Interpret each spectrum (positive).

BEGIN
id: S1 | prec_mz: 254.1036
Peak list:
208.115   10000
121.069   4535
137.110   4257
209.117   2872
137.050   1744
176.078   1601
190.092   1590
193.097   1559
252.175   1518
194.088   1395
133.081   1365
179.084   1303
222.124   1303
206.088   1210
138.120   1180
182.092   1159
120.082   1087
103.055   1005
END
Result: Low-mass fragments fit 120.082 C8H10N+, 103.055 C8H7+. Retention 2.7 min.

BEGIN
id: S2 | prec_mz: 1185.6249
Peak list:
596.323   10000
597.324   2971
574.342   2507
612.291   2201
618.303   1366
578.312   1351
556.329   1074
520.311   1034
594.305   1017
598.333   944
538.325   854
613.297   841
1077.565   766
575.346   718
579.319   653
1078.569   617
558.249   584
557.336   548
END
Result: Composition C58H102KN2O16S2+; not identified further. This ion alone may not settle the call. Much of the strong signal is not assigned to this ion. Retention 4.6 min.

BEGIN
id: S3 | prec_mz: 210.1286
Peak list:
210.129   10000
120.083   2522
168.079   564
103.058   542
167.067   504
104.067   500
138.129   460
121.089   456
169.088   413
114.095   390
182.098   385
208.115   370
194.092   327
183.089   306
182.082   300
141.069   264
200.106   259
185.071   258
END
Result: Neutral losses: C2H4 to 182.098. Retention 2.8 min.

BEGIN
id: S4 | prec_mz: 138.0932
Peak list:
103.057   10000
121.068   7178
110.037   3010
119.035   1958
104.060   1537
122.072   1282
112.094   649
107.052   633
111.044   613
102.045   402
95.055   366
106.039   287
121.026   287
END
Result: Neutral losses: NH3 to 121.068, H2O + NH3 to 103.057. Tentative composition C5H16NOS+. This ion alone may not settle the call. (p = 0.59). Retention 0.4 min.

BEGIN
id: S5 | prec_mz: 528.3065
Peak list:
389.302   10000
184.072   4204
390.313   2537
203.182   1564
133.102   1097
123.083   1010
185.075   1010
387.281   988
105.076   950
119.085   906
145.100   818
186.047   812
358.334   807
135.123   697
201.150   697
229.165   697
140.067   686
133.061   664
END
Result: Main product ions: 358.334 C21H44NO3+, 201.150 C11H21O3+, 184.072 C5H15NO4P+, 133.102 C10H13+, 119.085 C9H11+. Tentative composition C27H47NO7P+. Retention 6.0 min.

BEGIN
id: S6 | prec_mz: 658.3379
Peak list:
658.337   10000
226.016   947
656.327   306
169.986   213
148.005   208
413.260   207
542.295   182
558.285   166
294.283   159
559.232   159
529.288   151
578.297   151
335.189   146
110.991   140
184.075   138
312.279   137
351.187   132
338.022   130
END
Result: Candidate ion formulas, none certain: C39H48NO8+ (score 0.17, explains 87%); C36H52NO8S+ (score 0.11, explains 91%). Retention 5.3 min.

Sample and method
Source given for the study: animalia
MS platform: maXis
Preparation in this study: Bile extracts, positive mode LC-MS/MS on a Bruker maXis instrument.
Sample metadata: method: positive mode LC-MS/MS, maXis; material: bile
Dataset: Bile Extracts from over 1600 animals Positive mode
